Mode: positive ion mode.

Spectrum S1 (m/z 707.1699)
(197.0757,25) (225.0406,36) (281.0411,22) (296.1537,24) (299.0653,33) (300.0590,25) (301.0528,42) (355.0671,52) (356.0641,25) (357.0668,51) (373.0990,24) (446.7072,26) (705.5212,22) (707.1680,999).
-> Reads as siloxane background ion. This scan alone may not settle the call. Estimated probability 0.91. RT = 10.2 min

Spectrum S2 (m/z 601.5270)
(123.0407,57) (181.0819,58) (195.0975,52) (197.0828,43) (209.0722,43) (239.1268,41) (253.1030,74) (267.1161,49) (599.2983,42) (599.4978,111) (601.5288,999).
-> Ion formula probably C38H69N2O3+. Another ion of the same compound would help confirm this. RT = 10.8 min

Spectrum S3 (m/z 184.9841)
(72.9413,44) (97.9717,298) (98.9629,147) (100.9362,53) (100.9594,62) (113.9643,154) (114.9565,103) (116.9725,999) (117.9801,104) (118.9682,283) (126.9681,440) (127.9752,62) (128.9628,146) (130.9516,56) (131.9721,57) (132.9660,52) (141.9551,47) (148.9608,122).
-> Reads as inorganic or metal-containing ion. Estimated probability 0.80. RT = 13.3 min

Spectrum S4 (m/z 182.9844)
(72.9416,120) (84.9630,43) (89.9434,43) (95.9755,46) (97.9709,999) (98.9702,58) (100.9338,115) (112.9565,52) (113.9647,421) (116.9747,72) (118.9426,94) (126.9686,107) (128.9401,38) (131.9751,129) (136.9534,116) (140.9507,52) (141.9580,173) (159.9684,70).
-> Reads as inorganic or metal-containing ion. Estimated probability 0.80. RT = 13.8 min

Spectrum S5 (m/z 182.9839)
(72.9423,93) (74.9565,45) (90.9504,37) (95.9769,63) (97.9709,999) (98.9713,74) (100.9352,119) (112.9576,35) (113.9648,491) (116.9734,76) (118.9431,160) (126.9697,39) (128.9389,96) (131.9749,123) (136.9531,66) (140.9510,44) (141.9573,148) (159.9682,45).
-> Reads as inorganic or metal-containing ion. Estimated probability 0.80. RT = 13.4 min

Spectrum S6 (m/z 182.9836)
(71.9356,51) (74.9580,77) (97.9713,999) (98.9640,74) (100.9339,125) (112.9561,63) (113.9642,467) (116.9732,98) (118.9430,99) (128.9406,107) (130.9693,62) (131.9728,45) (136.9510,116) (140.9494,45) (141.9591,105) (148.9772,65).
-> Reads as inorganic or metal-containing ion. Estimated probability 0.80. RT = 13.9 min

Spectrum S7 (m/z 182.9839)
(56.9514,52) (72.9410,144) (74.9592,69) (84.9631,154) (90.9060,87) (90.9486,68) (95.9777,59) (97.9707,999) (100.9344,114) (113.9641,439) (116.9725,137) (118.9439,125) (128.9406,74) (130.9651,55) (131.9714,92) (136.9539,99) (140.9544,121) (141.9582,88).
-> Reads as inorganic or metal-containing ion. Estimated probability 0.80. RT = 13.7 min

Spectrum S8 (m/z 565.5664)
(83.0910,52) (97.1024,43)(C7H13+) (137.0577,46)(C8H9O2+) (184.8857,90) (237.1056,56) (242.8437,88) (281.2913,193)(C18H37N2+) (282.2768,809)(C18H36NO+) (283.2786,226) (299.3047,303)(C18H39N2O+) (300.3051,45) (309.3239,182)(C20H41N2+) (310.3077,999)(C20H40NO+) (311.3109,185) (327.3357,319)(C20H43N2O+) (328.3399,107) (563.3685,76) (565.5658,140)(precursor).
-> Tentatively N-[2-(hexadecanoylamino)ethyl]octadecanamide, CCCCCCCCCCCCCCCCCC(=O)NCCNC(=O)CCCCCCCCCCCCCCC or a related isomer (C36H72N2O2, [M+H]+). Estimated probability 0.52. RT = 10.0 min.
Ranked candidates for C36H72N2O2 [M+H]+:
  N-[2-(hexadecanoylamino)ethyl]octadecanamide, CCCCCCCCCCCCCCCCCC(=O)NCCNC(=O)CCCCCCCCCCCCCCC: 0.42
  not listed: 0.58

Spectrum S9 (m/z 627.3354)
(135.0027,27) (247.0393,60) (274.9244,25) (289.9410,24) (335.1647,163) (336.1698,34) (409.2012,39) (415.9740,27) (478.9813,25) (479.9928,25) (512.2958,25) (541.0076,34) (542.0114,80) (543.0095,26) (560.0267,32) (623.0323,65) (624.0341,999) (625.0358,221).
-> Likely formula C30H52O12 ([M+Na]+, ion C30H52NaO12+). Some main peaks are unassigned, so the spectrum may be mixed. RT = 8.4 min

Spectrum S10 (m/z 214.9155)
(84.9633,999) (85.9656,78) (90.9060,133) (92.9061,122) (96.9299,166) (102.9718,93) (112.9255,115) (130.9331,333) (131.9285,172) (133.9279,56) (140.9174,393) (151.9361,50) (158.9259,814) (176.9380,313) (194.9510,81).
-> Reads as inorganic or metal-containing ion. Estimated probability 0.80. RT = 13.3 min

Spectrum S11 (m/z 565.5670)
(281.2927,169)(C18H37N2+) (282.2770,999)(C18H36NO+) (283.2797,166) (284.2838,24) (299.3037,196)(C18H39N2O+) (300.3064,50) (309.3247,156)(C20H41N2+) (310.3085,961)(C20H40NO+) (311.3125,222) (312.3153,22) (327.3356,229)(C20H43N2O+) (328.3379,55) (565.5632,85)(precursor).
-> Tentatively N-[2-(hexadecanoylamino)ethyl]octadecanamide, CCCCCCCCCCCCCCCCCC(=O)NCCNC(=O)CCCCCCCCCCCCCCC or a related isomer (C36H72N2O2, [M+H]+). Class: Fatty Acyls. Estimated probability 0.52. RT = 10.2 min.
Ranked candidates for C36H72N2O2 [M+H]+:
  N-[2-(hexadecanoylamino)ethyl]octadecanamide, CCCCCCCCCCCCCCCCCC(=O)NCCNC(=O)CCCCCCCCCCCCCCC: 0.43
  not listed: 0.57

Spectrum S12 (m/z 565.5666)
(181.0866,32) (184.8881,44) (281.2926,171)(C18H37N2+) (282.2764,999)(C18H36NO+) (283.2794,207) (299.3056,234)(C18H39N2O+) (300.3047,57) (309.3238,146)(C20H41N2+) (310.3074,988)(C20H40NO+) (311.3121,189) (312.3164,21) (327.3341,217)(C20H43N2O+) (328.3402,46) (563.3971,32) (565.5635,57)(precursor).
-> Tentatively N-[2-(hexadecanoylamino)ethyl]octadecanamide, CCCCCCCCCCCCCCCCCC(=O)NCCNC(=O)CCCCCCCCCCCCCCC or a related isomer (C36H72N2O2, [M+H]+). Class: Fatty Acyls. Estimated probability 0.52. RT = 10.1 min.
Ranked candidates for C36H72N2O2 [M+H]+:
  N-[2-(hexadecanoylamino)ethyl]octadecanamide, CCCCCCCCCCCCCCCCCC(=O)NCCNC(=O)CCCCCCCCCCCCCCC: 0.43
  not listed: 0.57

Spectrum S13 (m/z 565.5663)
(281.2929,179)(C18H37N2+) (282.2774,878)(C18H36NO+) (283.2792,199) (299.3041,211)(C18H39N2O+) (300.3058,46) (309.3256,163)(C20H41N2+) (310.3084,999)(C20H40NO+) (311.3112,187) (327.3348,209)(C20H43N2O+) (328.3369,61) (563.3712,24) (565.5627,67)(precursor).
-> Tentatively N-[2-(hexadecanoylamino)ethyl]octadecanamide, CCCCCCCCCCCCCCCCCC(=O)NCCNC(=O)CCCCCCCCCCCCCCC or a related isomer (C36H72N2O2, [M+H]+). Class: Fatty Acyls. Estimated probability 0.52. RT = 10.1 min.
Ranked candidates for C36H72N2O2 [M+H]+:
  N-[2-(hexadecanoylamino)ethyl]octadecanamide, CCCCCCCCCCCCCCCCCC(=O)NCCNC(=O)CCCCCCCCCCCCCCC: 0.43
  not listed: 0.57

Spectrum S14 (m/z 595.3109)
(135.0030,52) (151.1510,31) (200.9489,33)(C2HO11+) (215.0191,26)(C8H7O7+) (257.0242,98) (331.0597,37)(C11H16NaO10+) (339.2895,246) (340.2916,66) (379.2821,47) (507.2894,165) (508.2936,99) (535.2973,89) (553.2957,229)(C27H46NaO10+) (554.2938,30) (595.3077,999)(precursor).
-> Tentatively CCCCCCCCC=CCCCCCCCC(=O)OCC(O)COC(=O)C(OC(C)=O)C(OC(C)=O)C(=O)O or a related isomer (C29H48O11, [M+Na]+). Estimated probability 0.56. RT = 8.8 min.
Ranked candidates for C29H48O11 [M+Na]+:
  CCCCCCCCC=CCCCCCCCC(=O)OCC(O)COC(=O)C(OC(C)=O)C(OC(C)=O)C(=O)O: 0.56
  not listed: 0.44

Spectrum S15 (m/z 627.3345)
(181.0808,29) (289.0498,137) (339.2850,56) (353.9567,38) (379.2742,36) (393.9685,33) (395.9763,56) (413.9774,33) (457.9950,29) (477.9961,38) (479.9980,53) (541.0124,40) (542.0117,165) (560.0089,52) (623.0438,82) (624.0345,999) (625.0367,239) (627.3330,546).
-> Ion formula probably C30H52NaO12+. This scan alone may not settle the call. Some main peaks are unassigned, so the spectrum may be mixed. RT = 8.3 min

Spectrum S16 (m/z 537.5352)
(281.2929,197)(C18H37N2+) (282.2772,999)(C18H36NO+) (283.2805,195) (284.2838,22) (299.3031,213)(C18H39N2O+) (300.3078,51) (537.5349,24)(precursor).
-> Tentatively N-[2-(hexadecanoylamino)ethyl]hexadecanamide, CCCCCCCCCCCCCCCC(=O)NCCNC(=O)CCCCCCCCCCCCCCC or a related isomer (C34H68N2O2, [M+H]+). Class: Fatty Acyls. Estimated probability 0.68. RT = 12.2 min.
Ranked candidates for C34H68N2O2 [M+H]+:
  N-[2-(hexadecanoylamino)ethyl]hexadecanamide, CCCCCCCCCCCCCCCC(=O)NCCNC(=O)CCCCCCCCCCCCCCC: 0.68
  not listed: 0.32

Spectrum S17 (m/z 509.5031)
(123.0418,189) (181.0901,106) (205.0827,96) (223.0928,99) (226.2147,218)(C14H28NO+) (253.2618,170)(C16H33N2+) (254.2466,999)(C16H32NO+) (255.2449,82)(C15H31N2O+) (265.1046,78) (271.2728,104)(C16H35N2O+) (281.0915,76) (282.2773,491)(C18H36NO+) (283.2791,316) (299.3011,73) (310.3055,256) (311.3126,72) (506.3373,80) (507.3243,423).
-> Likely formula C32H64N2O2 ([M+H]+, ion C32H65N2O2+). Class: Fatty Acyls. This scan alone may not settle the call. Estimated probability 0.89. RT = 11.4 min.
Ranked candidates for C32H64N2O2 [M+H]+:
  N-[2-(tetradecanoylamino)ethyl]hexadecanamide, CCCCCCCCCCCCCCCC(=O)NCCNC(=O)CCCCCCCCCCCCC: 0.45
  not listed: 0.55

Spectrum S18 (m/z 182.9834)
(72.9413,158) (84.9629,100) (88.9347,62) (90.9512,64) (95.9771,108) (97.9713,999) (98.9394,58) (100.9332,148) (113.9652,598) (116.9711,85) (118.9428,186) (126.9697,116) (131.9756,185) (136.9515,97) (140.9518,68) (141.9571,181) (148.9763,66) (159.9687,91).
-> Reads as inorganic or metal-containing ion. Estimated probability 0.80. RT = 13.6 min

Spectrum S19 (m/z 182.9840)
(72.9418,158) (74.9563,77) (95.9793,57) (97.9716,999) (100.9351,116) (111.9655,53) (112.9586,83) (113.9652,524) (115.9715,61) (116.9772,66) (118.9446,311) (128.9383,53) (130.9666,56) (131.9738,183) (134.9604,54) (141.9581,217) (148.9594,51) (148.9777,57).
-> Reads as inorganic or metal-containing ion. Estimated probability 0.80. RT = 14.0 min

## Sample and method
Source given for the study: food metagenome
MS platform: maXis
Sample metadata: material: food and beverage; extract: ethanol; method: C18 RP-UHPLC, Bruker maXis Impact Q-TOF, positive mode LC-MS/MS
Data set: Global Foodomics dataset 3500
Keywords: food
